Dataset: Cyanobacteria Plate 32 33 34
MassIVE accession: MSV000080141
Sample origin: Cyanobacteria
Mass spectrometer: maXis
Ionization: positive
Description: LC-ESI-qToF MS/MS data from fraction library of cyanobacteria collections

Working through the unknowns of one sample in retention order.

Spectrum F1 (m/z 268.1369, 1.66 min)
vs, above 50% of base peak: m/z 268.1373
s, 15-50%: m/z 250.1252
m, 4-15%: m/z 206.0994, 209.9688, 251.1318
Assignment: Neutral losses: H2O to 250.1252. Tentative composition C14H22NO2S+. Confidence 0.68.

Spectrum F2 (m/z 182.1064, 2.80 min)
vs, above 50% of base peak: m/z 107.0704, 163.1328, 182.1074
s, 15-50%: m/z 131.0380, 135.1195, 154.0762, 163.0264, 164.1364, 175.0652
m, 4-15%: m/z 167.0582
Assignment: No confident match or formula.

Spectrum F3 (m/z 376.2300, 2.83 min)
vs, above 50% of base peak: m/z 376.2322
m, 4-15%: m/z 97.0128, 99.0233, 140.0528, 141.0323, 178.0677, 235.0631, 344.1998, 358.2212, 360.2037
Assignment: Tentative composition C22H34NO2S+. This ion alone may not settle the call.

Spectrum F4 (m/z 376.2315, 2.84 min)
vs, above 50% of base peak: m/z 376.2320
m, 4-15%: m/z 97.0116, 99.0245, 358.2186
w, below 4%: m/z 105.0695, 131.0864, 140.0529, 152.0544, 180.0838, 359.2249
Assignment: Neutral losses: H2O to 358.2186. Small ions: 131.0864 C10H11+, 105.0695 C8H9+.

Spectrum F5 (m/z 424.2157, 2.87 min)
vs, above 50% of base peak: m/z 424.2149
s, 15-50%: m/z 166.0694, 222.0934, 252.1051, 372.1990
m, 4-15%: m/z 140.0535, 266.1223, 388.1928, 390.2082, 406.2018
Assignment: Neutral losses: 2 H2O to 388.1928. Formula candidates: C22H34NO5S+, score 0.83. The first would be C22H33NO5S as [M+H]+.

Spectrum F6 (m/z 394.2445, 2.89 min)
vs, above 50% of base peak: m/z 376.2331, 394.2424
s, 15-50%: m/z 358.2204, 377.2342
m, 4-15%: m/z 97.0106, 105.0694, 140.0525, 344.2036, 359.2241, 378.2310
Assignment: Neutral losses: H2O to 376.2331. Tentative composition C22H36NO3S+. This scan alone may not settle the call.

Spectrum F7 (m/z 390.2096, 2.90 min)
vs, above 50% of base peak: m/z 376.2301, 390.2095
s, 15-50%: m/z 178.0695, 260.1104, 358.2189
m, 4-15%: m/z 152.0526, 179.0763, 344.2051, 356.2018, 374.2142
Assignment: Tentative composition C22H32NO3S+. This scan alone may not settle the call.

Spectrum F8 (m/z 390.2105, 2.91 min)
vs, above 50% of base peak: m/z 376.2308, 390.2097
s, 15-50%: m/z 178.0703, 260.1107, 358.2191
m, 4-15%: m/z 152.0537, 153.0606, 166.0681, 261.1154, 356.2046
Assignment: Tentative composition C22H32NO3S+. This scan alone may not settle the call.

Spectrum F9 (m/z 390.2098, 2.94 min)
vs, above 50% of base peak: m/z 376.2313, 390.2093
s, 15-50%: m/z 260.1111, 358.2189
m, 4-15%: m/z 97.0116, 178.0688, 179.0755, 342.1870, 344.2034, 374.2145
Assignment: Tentative composition C22H32NO3S+. This scan alone may not settle the call.

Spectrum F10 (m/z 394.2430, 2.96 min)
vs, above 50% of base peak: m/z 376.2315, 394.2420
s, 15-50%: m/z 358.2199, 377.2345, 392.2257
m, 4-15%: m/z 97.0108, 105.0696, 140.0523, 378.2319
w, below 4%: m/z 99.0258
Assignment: Neutral losses: H2O to 376.2315, 2 H2O to 358.2199. Tentative composition C22H36NO3S+. This scan alone may not settle the call. Confidence 0.77.

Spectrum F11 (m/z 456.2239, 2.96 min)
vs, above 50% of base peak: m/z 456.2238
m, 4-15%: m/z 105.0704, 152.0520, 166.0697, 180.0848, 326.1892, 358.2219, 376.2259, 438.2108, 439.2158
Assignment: Neutral losses: H2O to 438.2108. Small ions: 105.0704 C8H9+.

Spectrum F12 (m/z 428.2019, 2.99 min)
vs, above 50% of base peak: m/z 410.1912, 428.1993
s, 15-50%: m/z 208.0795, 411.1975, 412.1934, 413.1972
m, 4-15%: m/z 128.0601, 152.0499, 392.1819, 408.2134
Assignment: Neutral losses: H2O to 410.1912, 2 H2O to 392.1819.

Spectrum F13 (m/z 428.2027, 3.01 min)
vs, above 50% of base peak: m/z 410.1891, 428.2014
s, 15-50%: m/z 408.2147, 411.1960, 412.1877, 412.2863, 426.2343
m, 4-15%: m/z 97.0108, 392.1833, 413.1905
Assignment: No annotation.

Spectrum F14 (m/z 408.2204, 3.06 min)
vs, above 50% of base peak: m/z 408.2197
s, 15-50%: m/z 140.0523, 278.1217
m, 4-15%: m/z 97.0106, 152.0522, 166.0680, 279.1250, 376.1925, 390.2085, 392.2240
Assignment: Neutral losses: H2O to 390.2085, CH4O to 376.1925.

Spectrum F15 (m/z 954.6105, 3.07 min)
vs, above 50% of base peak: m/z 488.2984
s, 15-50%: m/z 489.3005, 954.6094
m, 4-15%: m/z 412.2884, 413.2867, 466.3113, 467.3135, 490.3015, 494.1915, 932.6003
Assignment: The ion is C52H86N2NaO12+. What was isolated is the M+1 isotope of that ion. Confidence 0.96.

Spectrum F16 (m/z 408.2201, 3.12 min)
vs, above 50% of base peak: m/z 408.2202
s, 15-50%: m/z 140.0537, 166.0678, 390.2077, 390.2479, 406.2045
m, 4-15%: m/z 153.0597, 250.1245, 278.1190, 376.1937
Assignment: Neutral losses: H2O to 390.2077, CH4O to 376.1937. Tentative composition C22H34NO4S+. This scan alone may not settle the call. Confidence 0.81.

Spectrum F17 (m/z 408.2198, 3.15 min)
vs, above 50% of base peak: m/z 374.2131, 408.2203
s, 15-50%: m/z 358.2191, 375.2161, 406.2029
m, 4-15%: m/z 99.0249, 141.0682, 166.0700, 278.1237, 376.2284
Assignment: Tentative composition C22H34NO4S+. This scan alone may not settle the call.

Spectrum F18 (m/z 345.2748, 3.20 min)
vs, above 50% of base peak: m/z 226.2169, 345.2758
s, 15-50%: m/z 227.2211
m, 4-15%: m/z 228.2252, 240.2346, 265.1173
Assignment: Ion C18H37N2O4+, likely [M+H]+ of C18H36N2O4; structure open. This scan alone may not settle the call. Confidence 0.92.
Ranked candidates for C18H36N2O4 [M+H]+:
- CCCCCCCCCCCC(=O)NCCN(CCO)CC(=O)O 0.46
- something else 0.54

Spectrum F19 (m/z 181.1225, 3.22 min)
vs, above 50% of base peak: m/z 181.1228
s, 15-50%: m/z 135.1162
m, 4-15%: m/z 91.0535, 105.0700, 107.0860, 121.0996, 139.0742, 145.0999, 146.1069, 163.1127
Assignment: Neutral losses: H2O to 163.1127, C3H6 to 139.0742, CH2O2 to 135.1162. Likely Dihydroactinidiolide, CC1(C)CCCC2(C)OC(=O)C=C12 (C11H16O2, [M+H]+). Confidence 0.72.
Ranked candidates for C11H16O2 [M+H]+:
- Dihydroactinidiolide, CC1(C)CCCC2(C)OC(=O)C=C12 0.72
- 3,6,6-trimethyl-4,5,7,7a-tetrahydro-1-benzofuran-2-one, CC1=C2CCC(C)(C)CC2OC1=O 0.06
- 3,4-dimethyl-1-oxaspiro[4.5]dec-3-en-2-one, CC1=C(C)C2(CCCCC2)OC1=O 0.05
- something else 0.17

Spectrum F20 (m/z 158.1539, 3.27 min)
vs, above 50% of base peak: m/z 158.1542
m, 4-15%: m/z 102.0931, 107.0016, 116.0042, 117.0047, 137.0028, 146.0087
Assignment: Tentative composition C9H20NO+.

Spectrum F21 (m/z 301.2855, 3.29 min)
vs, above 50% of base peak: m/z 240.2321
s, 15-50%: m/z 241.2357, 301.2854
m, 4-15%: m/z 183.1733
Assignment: Likely lauramidopropyl dimethylamine oxide, CCCCCCCCCCCC(=O)NCCC[N+](C)(C)[O-] or a close isomer (C17H36N2O2, [M+H]+). Likely class: Fatty Acyls. Confidence 0.76.
Ranked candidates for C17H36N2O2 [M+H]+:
- lauramidopropyl dimethylamine oxide, CCCCCCCCCCCC(=O)NCCC[N+](C)(C)[O-] 0.76
- something else 0.24

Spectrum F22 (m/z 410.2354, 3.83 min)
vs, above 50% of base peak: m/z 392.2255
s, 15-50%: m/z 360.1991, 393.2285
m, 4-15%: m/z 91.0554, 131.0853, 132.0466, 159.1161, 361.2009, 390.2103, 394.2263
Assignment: Neutral losses: H2O to 392.2255. Tentative composition C22H36NO4S+. Confidence 0.53.

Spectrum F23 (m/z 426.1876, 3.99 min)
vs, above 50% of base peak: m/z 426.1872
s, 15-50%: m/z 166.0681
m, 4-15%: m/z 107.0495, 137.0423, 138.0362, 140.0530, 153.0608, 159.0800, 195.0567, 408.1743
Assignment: Neutral losses: H2O to 408.1743. Small ions: 107.0495 C7H7O+.

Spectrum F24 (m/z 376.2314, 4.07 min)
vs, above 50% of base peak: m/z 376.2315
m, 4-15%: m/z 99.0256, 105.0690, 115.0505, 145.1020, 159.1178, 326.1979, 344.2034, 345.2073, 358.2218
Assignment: Neutral losses: H2O to 358.2218, CH4O to 344.2034. Ion C22H34NO2S+, likely [M+H]+ of C22H33NO2S; structure open. This scan alone may not settle the call. Confidence 0.75.

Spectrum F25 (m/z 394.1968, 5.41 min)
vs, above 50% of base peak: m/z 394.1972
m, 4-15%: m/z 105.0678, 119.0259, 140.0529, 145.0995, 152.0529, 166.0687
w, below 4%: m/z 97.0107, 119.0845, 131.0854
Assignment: Small ions: 131.0854 C10H11+.

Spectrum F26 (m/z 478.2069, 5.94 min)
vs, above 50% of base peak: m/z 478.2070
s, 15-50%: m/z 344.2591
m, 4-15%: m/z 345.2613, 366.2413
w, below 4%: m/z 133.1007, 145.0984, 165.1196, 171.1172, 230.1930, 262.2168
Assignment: Small ions: 171.1172 C13H15+, 133.1007 C10H13+.

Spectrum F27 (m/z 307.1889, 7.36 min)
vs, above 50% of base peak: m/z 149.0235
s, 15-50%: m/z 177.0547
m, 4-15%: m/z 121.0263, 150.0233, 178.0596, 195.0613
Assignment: Tentatively 2-O-(3-methylbutyl) 1-O-pentyl benzene-1,2-dicarboxylate, CCCCCOC(=O)c1ccccc1C(=O)OCCC(C)C or a related isomer (C18H26O4, [M+H]+). Likely class: Benzene and substituted derivatives. Confidence 0.51.

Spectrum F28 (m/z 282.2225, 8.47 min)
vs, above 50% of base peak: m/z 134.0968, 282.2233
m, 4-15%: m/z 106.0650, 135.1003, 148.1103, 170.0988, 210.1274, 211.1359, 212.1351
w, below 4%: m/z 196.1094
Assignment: [M+H]+ of C20H27N; best candidate, uncertain: N-phenyl-4-(2,4,4-trimethylpentan-2-yl)aniline, CC(C)(C)CC(C)(C)c1ccc(Nc2ccccc2)cc1. Likely class: Benzene and substituted derivatives. Confidence 0.56.
Ranked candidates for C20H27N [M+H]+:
- N-phenyl-4-(2,4,4-trimethylpentan-2-yl)aniline, CC(C)(C)CC(C)(C)c1ccc(Nc2ccccc2)cc1 0.56
- DBDPA, CC(C)(C)c1ccc(Nc2ccc(C(C)(C)C)cc2)cc1 0.10
- 4-(2-methylheptan-2-yl)-N-phenylaniline, CCCCCC(C)(C)c1ccc(Nc2ccccc2)cc1 0.06
- something else 0.28

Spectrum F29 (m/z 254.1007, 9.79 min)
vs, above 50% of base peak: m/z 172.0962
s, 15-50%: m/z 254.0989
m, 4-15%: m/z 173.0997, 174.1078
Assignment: Ion C10H17NNaO5+, likely [M+Na]+ of C10H17NO5; structure open. This scan alone may not settle the call. Confidence 0.83.
Ranked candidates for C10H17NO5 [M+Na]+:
- 2-[acetyl(2-acetyloxyethyl)amino]ethyl acetate, CC(=O)OCCN(CCOC(C)=O)C(C)=O 0.43
- something else 0.57

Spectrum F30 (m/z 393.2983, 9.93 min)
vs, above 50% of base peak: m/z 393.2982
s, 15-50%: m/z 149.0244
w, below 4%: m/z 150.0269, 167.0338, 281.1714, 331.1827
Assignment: The ion is C22H42NaO4+. This ion alone may not settle the call.

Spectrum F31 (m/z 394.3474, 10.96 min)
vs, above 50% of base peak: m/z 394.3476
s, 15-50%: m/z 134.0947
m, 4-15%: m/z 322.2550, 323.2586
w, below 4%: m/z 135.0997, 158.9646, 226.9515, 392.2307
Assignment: The ion is C28H44N+. This scan alone may not settle the call.

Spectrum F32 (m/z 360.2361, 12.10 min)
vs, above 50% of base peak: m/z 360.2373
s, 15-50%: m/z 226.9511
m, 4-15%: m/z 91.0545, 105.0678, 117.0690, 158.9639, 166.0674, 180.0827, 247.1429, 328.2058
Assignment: Ion C22H34NOS+, likely [M+H]+ of C22H33NOS; structure open.
